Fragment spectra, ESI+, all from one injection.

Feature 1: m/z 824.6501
824.651 12 C46H92NNaO7P+ (precursor)
781.570 2
766.577 22
765.575 100 C43H83NaO7P+ (C3H9N lost)
684.597 3
683.593 12
662.614 3
661.611 12
642.585 5
641.584 26
620.604 10
619.601 49
184.073 45
164.008 13 C2H8NNaO4P+
146.982 55 C2H5NaO4P+
120.966 7
97.101 2
Best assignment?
Tentatively the lipid PC O-38:1 (C46H92NO7P, [M+Na]+). Estimated probability 0.59. RT = 3871 s

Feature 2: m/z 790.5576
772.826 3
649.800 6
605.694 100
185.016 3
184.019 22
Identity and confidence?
Ion formula probably C42H81NO10P+. This scan alone may not settle the call. Some main peaks are unassigned, so the spectrum may be mixed. RT = 3879 s

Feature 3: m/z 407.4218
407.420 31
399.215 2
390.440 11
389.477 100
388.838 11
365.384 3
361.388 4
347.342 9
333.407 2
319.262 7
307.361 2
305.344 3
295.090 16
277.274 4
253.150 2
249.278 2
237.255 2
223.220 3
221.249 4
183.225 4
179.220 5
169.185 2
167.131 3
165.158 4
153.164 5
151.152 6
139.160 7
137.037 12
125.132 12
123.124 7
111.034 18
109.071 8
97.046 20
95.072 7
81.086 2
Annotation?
Composition C28H55O+; not identified further. This scan alone may not settle the call. Some main peaks are unassigned, so the spectrum may be mixed. RT = 3846 s

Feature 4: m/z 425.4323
425.434 98 C28H57O2+ (precursor)
285.278 21 C18H37O2+
271.262 19 C17H35O2+
257.247 22 C16H33O2+
243.231 22 C15H31O2+
229.216 29 C14H29O2+
215.200 27 C13H27O2+
201.184 28 C12H25O2+
191.179 18 C14H23+
187.169 26 C11H23O2+
181.158 19 C12H21O+
177.163 30 C13H21+
173.153 23 C10H21O2+
167.142 29 C11H19O+
163.148 36 C12H19+
159.138 18 C9H19O2+
153.127 37 C10H17O+
149.132 56 C11H17+
145.122 18 C8H17O2+
139.111 53 C9H15O+
135.116 66 C10H15+
131.106 24 C7H15O2+
125.096 48 C8H13O+
123.116 24 C9H15+
121.101 47 C9H13+
117.091 49 C6H13O2+
111.116 29 C8H15+
111.080 27 C7H11O+
109.101 43 C8H13+
107.085 33 C8H11+
103.075 100 C5H11O2+
101.059 25 C5H9O2+
97.101 73 C7H13+
97.064 25 C6H9O+
95.085 59 C7H11+
93.069 24 C7H9+
What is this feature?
Tentatively methyl heptacosanoate, CCCCCCCCCCCCCCCCCCCCCCCCCCC(=O)OC or a related isomer (C28H56O2, [M+H]+). Estimated probability 0.50. RT = 3838 s.
Possible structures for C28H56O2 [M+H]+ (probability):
methyl heptacosanoate, CCCCCCCCCCCCCCCCCCCCCCCCCCC(=O)OC, p=0.27
ethyl hexacosanoate, CCCCCCCCCCCCCCCCCCCCCCCCCC(=O)OCC, p=0.04
octacosanoate, CCCCCCCCCCCCCCCCCCCCCCCCCCCC(=O)O, p=0.03
other, p=0.66

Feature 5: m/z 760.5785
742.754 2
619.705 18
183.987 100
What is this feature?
Composition C42H83NO8P+; not identified further. This scan alone may not settle the call. RT = 3867 s

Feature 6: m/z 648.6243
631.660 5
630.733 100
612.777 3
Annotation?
Composition C42H82NO3+; not identified further. This scan alone may not settle the call. Some main peaks are unassigned, so the spectrum may be mixed. RT = 3837 s

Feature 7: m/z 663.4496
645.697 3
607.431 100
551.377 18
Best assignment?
Composition C42H64O4P+; not identified further. This scan alone may not settle the call. RT = 3855 s

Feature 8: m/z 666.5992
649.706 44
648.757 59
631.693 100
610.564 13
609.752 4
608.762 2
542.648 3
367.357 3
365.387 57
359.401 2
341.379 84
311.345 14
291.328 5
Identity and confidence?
Ion formula probably C41H80NO5+. This scan alone may not settle the call. Some main peaks are unassigned, so the spectrum may be mixed. RT = 3844 s

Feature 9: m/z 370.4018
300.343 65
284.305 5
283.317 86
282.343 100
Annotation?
Composition C24H52NO+; not identified further. This scan alone may not settle the call. Some main peaks are unassigned, so the spectrum may be mixed. RT = 3842 s

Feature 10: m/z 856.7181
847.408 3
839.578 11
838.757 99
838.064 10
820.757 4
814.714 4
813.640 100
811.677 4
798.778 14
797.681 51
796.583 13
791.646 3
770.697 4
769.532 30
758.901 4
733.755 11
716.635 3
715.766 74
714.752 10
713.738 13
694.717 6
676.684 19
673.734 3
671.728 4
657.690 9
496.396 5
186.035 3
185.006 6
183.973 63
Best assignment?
Ion formula probably C50H98NO9+. This scan alone may not settle the call. Some main peaks are unassigned, so the spectrum may be mixed. RT = 3874 s

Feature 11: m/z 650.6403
650.641 2 C42H84NO3+ (precursor)
633.638 9
632.632 100 C42H82NO2+ (H2O lost)
614.622 6 C42H80NO+ (2 H2O lost)
366.372 3
302.305 7 C18H40NO2+
284.294 31 C18H38NO+
268.299 30 C18H38N+
266.284 15 C18H36N+
109.101 2
97.101 2
95.085 2
Which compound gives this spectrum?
Tentatively the lipid Cer 42:1;O2 (C42H83NO3, [M+H]+). Estimated probability 0.67. RT = 3873 s

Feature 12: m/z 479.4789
479.482 100 C32H63O2+ (precursor)
426.438 9
425.434 53 C28H57O2+ (C4H6 lost)
407.424 2 C28H55O+ (C4H8O lost)
405.409 3 C28H53O+ (C4H10O lost)
389.414 1
387.398 2
327.325 1
313.310 2
285.279 2
271.263 1
257.247 2
229.216 2
209.190 1
205.195 1
195.174 2
191.179 1
181.159 2 C12H21O+
177.164 2 C13H21+
167.143 3 C11H19O+
163.148 3 C12H19+
153.127 4 C10H17O+
151.148 2
149.132 4 C11H17+
139.112 4 C9H15O+
137.132 4 C10H17+
135.117 3 C10H15+
125.132 3 C9H17+
125.096 3 C8H13O+
123.117 7 C9H15+
121.101 2
111.116 6 C8H15+
109.101 11 C8H13+
103.075 3 C5H11O2+
97.101 10 C7H13+
95.085 12 C7H11+
Annotation?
Ion formula probably C32H63O2+. Estimated probability 0.58. RT = 3833 s

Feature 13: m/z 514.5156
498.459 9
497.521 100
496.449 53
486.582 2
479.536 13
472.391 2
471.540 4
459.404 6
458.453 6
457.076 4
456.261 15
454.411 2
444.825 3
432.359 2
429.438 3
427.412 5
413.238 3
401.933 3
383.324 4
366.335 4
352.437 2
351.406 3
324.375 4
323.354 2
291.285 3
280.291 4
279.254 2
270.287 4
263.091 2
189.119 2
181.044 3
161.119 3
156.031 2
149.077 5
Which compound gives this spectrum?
Ion formula probably C32H68NO3+. This scan alone may not settle the call. RT = 3839 s

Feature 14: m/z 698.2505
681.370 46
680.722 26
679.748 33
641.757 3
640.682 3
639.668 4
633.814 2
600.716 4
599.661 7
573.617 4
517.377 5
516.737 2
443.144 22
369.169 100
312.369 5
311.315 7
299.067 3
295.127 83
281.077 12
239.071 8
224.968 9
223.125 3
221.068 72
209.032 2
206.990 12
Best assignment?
Reads as siloxane background ion. This scan alone may not settle the call. Estimated probability 0.93. RT = 3845 s

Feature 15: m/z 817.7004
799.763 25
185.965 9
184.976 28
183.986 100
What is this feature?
Ion formula probably C47H96N2O6P+. The selected precursor is its M+2 isotope peak. RT = 3835 s

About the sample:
Species: Homo sapiens
MS platform: LTQ Orbitrap Velos
Treatment: MERS-CoV delta16 mutant infection
Material: Calu-3 2B4 cells
Time: 7 hours
Method: lipidomics, positive mode
Data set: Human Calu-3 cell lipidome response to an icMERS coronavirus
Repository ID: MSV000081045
